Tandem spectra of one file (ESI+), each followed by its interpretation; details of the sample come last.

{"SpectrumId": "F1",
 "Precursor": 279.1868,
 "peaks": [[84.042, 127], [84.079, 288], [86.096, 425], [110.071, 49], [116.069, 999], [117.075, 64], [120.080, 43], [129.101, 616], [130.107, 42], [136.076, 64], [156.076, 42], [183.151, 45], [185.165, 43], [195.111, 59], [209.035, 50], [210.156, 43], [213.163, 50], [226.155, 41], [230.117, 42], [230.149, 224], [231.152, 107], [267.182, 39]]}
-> Small ions: 86.096 C5H12N+, 84.079 C5H10N+. Commonly read as 86.096 (leucine or isoleucine immonium), 84.079 (lysine or pipecolate immonium), though other structures fit. tR 1.9 min.

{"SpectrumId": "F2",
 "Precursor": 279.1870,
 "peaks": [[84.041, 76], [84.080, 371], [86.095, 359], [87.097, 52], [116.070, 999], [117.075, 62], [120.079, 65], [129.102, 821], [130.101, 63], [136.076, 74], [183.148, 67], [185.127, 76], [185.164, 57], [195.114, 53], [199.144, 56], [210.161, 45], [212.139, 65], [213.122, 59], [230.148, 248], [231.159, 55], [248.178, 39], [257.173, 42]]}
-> Small ions: 116.070 C5H10NO2+, 86.095 C5H12N+, 84.080 C5H10N+. Commonly read as 86.095 (leucine or isoleucine immonium), 84.080 (lysine or pipecolate immonium), though other structures fit. tR 2.0 min.

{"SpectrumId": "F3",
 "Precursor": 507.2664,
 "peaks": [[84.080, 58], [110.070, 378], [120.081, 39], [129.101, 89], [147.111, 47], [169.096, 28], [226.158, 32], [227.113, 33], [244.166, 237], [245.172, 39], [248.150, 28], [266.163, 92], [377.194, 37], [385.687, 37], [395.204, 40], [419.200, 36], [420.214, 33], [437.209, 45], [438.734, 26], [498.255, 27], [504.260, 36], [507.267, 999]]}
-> Small ions: 147.111 C6H15N2O2+, 120.081 C8H10N+, 84.080 C5H10N+. Commonly read as 84.080 (lysine or pipecolate immonium), though other structures fit. tR 2.0 min.

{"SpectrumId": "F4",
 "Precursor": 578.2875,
 "peaks": [[110.071, 190, "C5H8N3+"], [120.047, 726, "C4H10NOS+"], [120.081, 176, "C8H10N+"], [148.042, 405, "C5H10NO2S+"], [185.092, 147, "C8H13N2O3+"], [217.123, 258], [229.155, 895, "C11H21N2O3+"], [245.129, 266], [266.126, 240], [314.172, 999], [315.174, 180], [331.163, 333], [332.128, 348, "C13H22N3O5S+"], [350.139, 939, "C13H24N3O6S+"], [376.191, 660], [419.722, 300], [420.221, 157], [428.216, 304], [514.289, 177], [575.285, 714], [576.299, 753], [578.287, 564, "C24H44N5O9S+ precursor"]]}
-> Ion C24H44N5O9S+, likely [M+H]+ of C24H43N5O9S; structure open. tR 2.0 min.
Chance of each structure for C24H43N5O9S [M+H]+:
  CC(C)CC(NC(=O)C1CCCN1C(=O)C(CCS(C)=O)NC(=O)C(NC(=O)C(N)C(C)O)C(C)O)C(=O)O (in silico): 0.07
  CCC(C)C(NC(=O)C1CCCN1C(=O)C(CCS(C)=O)NC(=O)C(NC(=O)C(N)C(C)O)C(C)O)C(=O)O (in silico): 0.03
  not listed: 0.90

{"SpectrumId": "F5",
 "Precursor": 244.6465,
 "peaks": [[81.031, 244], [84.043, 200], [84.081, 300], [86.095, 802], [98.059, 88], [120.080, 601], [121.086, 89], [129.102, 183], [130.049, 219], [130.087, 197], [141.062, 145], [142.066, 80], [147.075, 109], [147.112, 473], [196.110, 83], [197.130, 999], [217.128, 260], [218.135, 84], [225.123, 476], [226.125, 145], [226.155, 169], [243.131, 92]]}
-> Unassigned. tR 2.0 min.

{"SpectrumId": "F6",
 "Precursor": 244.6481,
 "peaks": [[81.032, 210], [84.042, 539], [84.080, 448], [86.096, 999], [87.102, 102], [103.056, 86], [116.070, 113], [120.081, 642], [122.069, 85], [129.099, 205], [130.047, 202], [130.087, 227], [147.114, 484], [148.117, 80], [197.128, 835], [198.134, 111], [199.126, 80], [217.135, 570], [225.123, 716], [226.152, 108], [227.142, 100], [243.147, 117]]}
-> No annotation. tR 2.0 min.

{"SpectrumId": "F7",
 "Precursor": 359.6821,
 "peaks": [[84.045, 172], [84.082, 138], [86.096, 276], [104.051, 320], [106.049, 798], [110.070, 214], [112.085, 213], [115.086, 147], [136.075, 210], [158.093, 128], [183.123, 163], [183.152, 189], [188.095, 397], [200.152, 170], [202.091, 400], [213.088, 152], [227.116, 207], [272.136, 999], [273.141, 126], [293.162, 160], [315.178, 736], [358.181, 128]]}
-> Small ions: 115.086 C5H11N2O+, 106.049 C3H8NO3+, 86.096 C5H12N+, 84.082 C5H10N+, 84.045 C4H6NO+. Commonly read as 86.096 (leucine or isoleucine immonium), 84.045 (glutamate or glutamine fragment), though other structures fit. tR 2.0 min.

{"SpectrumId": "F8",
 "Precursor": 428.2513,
 "peaks": [[86.096, 171, "C5H12N+"], [98.097, 55, "C6H12N+"], [110.070, 87, "C5H8N3+"], [130.047, 62], [133.060, 63, "C4H9N2O3+"], [141.138, 66, "C8H17N2+"], [147.078, 143], [155.118, 104, "C8H15N2O+"], [169.134, 120, "C9H17N2O+"], [183.113, 56, "C9H15N2O2+"], [183.148, 66, "C10H19N2O+"], [197.129, 418, "C10H17N2O2+"], [198.132, 59], [203.104, 97], [211.143, 73, "C11H19N2O2+"], [232.130, 95, "C9H18N3O4+ loss of C10H16N2O2"], [244.129, 999, "C10H18N3O4+ loss of C9H16N2O2"], [245.134, 65], [296.197, 220, "C15H26N3O3+ loss of C4H8N2O3"], [315.165, 107, "C13H23N4O5+ loss of C6H11NO"], [330.204, 60], [428.249, 164, "C19H34N5O6+ precursor"]]}
-> Ion C19H34N5O6+, likely [M+H]+ of C19H33N5O6; structure open. tR 2.0 min.

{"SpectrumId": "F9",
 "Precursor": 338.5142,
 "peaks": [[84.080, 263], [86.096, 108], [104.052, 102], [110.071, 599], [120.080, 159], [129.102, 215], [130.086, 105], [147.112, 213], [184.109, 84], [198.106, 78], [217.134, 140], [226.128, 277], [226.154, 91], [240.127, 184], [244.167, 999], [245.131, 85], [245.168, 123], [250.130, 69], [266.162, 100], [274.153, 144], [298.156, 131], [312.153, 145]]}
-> Small ions: 86.096 C5H12N+, 84.080 C5H10N+. Commonly read as 84.080 (lysine or pipecolate immonium), though other structures fit. tR 2.0 min.

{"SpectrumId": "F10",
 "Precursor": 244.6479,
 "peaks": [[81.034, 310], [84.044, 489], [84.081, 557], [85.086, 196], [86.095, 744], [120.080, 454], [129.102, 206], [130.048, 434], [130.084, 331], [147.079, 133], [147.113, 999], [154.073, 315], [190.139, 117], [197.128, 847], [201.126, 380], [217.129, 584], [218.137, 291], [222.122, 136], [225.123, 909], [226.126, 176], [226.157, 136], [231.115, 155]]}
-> Not annotated. tR 2.0 min.

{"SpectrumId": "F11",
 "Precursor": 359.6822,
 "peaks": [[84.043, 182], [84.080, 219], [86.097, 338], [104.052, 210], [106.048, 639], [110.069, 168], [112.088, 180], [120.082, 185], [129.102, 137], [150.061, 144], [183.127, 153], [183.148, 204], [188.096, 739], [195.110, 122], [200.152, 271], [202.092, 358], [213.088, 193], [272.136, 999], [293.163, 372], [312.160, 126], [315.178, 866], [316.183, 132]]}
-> Small ions: 106.048 C3H8NO3+, 86.097 C5H12N+, 84.080 C5H10N+. Commonly read as 86.097 (leucine or isoleucine immonium), 84.080 (lysine or pipecolate immonium), though other structures fit. tR 2.0 min.

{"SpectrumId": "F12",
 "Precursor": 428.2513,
 "peaks": [[86.094, 177], [98.095, 85, "C6H12N+"], [110.071, 96, "C5H8N3+"], [130.053, 79], [130.065, 105, "C9H8N+"], [133.060, 154, "C4H9N2O3+"], [141.139, 64, "C8H17N2+"], [147.077, 143, "C5H11N2O3+"], [155.118, 154, "C8H15N2O+"], [157.133, 67, "C8H17N2O+"], [169.133, 237, "C9H17N2O+"], [183.109, 73, "C4H15N4O4+"], [183.149, 65, "C10H19N2O+"], [197.128, 717, "C10H17N2O2+"], [203.101, 99, "C8H15N2O4+"], [232.130, 132], [244.129, 999, "C10H18N3O4+ loss of C9H16N2O2"], [245.129, 80], [268.202, 68, "C14H26N3O2+ loss of C5H8N2O4"], [296.196, 276, "C15H26N3O3+ loss of C4H8N2O3"], [315.168, 67], [428.251, 220, "C19H34N5O6+ precursor"]]}
-> Ion C19H34N5O6+, likely [M+H]+ of C19H33N5O6; structure open. tR 2.0 min.

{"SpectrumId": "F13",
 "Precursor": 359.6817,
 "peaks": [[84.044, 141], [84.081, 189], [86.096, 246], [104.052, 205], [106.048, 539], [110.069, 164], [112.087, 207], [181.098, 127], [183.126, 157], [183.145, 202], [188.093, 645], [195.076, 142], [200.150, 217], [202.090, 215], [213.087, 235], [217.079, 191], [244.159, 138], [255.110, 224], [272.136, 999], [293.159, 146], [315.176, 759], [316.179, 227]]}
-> Small ions: 86.096 C5H12N+, 84.081 C5H10N+. Commonly read as 86.096 (leucine or isoleucine immonium), 84.081 (lysine or pipecolate immonium), though other structures fit. tR 2.0 min.

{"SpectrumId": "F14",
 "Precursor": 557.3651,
 "peaks": [[84.080, 220, "C5H10N+"], [86.095, 106, "C5H12N+"], [116.070, 105, "C5H10NO2+"], [129.102, 792, "C6H13N2O+"], [183.150, 57, "C10H19N2O+"], [185.166, 76, "C10H21N2O+"], [210.157, 74, "C6H20N5O3+"], [212.139, 81, "C10H18N3O2+"], [227.136, 53], [229.156, 52, "C11H21N2O3+"], [230.150, 404, "C10H20N3O3+"], [256.165, 178, "C12H22N3O3+"], [311.209, 96, "C15H27N4O3+"], [328.222, 58, "C16H30N3O4+"], [329.219, 378, "C15H29N4O4+"], [330.223, 67], [369.249, 149], [414.305, 84, "C20H40N5O4+ loss of C6H9NO3"], [442.302, 996, "C21H40N5O5+ loss of C5H9NO2"], [443.306, 219], [555.313, 63], [557.365, 999, "C26H49N6O7+ precursor"]]}
-> [M+H]+ of C26H48N6O7; a weak lead is CCC(C)C(NC(=O)C(NC(=O)C(CCCCN)NC(=O)C(N)C(C)O)C(C)C)C(=O)N1CCCC1C(=O)O or something close to it. tR 2.0 min.
Chance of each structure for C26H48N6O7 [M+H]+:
  CCC(C)C(NC(=O)C(NC(=O)C(CCCCN)NC(=O)C(N)C(C)O)C(C)C)C(=O)N1CCCC1C(=O)O: 0.16
  not listed: 0.84

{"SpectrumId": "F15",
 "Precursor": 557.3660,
 "peaks": [[84.079, 170, "C5H10N+"], [86.096, 63, "C5H12N+"], [116.070, 95, "C5H10NO2+"], [129.101, 584, "C6H13N2O+"], [130.104, 51], [212.141, 57, "C15H18N+"], [213.163, 42, "C16H21+"], [227.138, 42, "C11H19N2O3+"], [229.155, 65, "C11H21N2O3+"], [230.151, 321], [256.166, 98, "C12H22N3O3+"], [311.208, 90], [329.220, 295, "C15H29N4O4+"], [330.225, 53], [343.235, 48, "C16H31N4O4+"], [369.249, 156], [370.251, 43], [414.307, 79], [442.303, 775, "C21H40N5O5+ loss of C5H9NO2"], [443.306, 221], [555.315, 45], [557.366, 999, "C26H49N6O7+ precursor"]]}
-> [M+H]+ of C26H48N6O7; a weak lead is CCC(C)C(NC(=O)C(NC(=O)C(CCCCN)NC(=O)C(N)C(C)O)C(C)C)C(=O)N1CCCC1C(=O)O or something close to it. tR 2.1 min.
Chance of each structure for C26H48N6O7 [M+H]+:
  CCC(C)C(NC(=O)C(NC(=O)C(CCCCN)NC(=O)C(N)C(C)O)C(C)C)C(=O)N1CCCC1C(=O)O: 0.16
  not listed: 0.84

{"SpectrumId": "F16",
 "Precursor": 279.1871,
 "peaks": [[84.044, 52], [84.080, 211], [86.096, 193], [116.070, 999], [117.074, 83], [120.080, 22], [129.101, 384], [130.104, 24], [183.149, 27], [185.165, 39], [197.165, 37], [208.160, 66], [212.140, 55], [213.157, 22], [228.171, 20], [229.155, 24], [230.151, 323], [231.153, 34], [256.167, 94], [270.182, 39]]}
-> Small ions: 86.096 C5H12N+, 84.080 C5H10N+. Commonly read as 86.096 (leucine or isoleucine immonium), 84.080 (lysine or pipecolate immonium), though other structures fit. tR 2.1 min.

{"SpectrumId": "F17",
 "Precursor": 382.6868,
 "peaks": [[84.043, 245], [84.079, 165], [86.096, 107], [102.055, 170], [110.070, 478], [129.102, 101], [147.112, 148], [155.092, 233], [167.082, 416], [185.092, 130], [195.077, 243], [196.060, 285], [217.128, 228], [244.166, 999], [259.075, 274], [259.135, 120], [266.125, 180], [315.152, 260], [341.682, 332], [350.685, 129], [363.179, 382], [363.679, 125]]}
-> Small ions: 102.055 C4H8NO2+, 86.096 C5H12N+, 84.079 C5H10N+. Commonly read as 84.079 (lysine or pipecolate immonium), though other structures fit. tR 2.1 min.

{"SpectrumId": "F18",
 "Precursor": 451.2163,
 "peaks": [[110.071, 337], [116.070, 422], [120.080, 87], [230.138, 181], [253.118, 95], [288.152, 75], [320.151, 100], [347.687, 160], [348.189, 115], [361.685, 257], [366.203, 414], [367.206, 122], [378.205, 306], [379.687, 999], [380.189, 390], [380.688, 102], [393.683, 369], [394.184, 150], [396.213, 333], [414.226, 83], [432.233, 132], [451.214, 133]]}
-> Small ions: 116.070 C5H10NO2+. tR 2.1 min.

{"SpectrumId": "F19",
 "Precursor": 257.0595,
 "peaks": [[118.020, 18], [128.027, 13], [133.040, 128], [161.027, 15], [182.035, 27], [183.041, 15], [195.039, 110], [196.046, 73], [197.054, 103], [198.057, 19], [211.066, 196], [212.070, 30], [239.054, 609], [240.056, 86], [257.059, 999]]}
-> Likely calcium adduct ion: CaC10H14N2O2Na+. tR 3.0 min.

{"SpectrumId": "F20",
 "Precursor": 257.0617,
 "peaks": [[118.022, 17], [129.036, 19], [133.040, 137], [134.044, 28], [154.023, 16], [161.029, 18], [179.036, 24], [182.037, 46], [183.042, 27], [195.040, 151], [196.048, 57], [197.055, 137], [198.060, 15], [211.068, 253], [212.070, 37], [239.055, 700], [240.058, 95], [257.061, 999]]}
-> Likely calcium adduct ion: CaC10H14N2O2Na+. tR 3.0 min.

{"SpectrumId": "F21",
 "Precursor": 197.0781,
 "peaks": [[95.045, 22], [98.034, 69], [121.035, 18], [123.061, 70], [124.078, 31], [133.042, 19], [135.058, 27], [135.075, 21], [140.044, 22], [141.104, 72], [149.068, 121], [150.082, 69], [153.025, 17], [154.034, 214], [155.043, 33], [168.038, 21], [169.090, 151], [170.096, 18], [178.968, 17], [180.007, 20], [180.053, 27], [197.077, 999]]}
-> Small ions: 168.038 C6H6N3O3+, 140.044 C5H6N3O2+. tR 3.0 min.

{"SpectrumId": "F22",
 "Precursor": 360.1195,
 "peaks": [[103.019, 369], [155.046, 182, "C9H8NaO+"], [156.055, 301], [157.059, 213], [167.041, 201], [168.050, 325], [169.056, 148], [182.066, 299], [202.088, 144], [224.106, 164], [254.109, 176], [258.103, 205], [270.103, 783], [282.099, 414], [296.114, 170], [300.109, 902], [301.111, 234], [314.122, 219], [324.107, 183], [342.108, 205, "C20H17NNaO3+ loss of H2O"], [358.191, 302], [360.120, 999, "C20H19NNaO4+ precursor"]]}
-> Ion formula probably C20H19NNaO4+. This ion alone may not settle the call. tR 3.2 min.

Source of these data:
Source: Klebsiella oxytoca
Acquired on: maXis 4G
Material: culture supernatant
Medium: tryptic soy broth
Extract: solid-phase extraction, methanol eluate
Title: AMG Bloom Attack
